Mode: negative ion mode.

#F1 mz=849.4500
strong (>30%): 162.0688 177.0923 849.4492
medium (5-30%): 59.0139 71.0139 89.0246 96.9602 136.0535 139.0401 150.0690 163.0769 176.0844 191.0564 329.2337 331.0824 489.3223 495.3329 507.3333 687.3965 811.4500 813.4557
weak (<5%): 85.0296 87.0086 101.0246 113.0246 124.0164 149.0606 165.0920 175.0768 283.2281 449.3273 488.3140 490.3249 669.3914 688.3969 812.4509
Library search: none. No formula scored well. Fragments with one fitting formula: 139.0401 C7H7O3-, 113.0246 C5H5O3-, 101.0246 C4H5O3-, 89.0246 C3H5O3-, 85.0296 C4H5O2-, 71.0139 C3H3O2-, 59.0139 C2H3O2-. CE 27.5.

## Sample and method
Source given for the study: Ilex latifolia
Instrument: Q Exactive
Title: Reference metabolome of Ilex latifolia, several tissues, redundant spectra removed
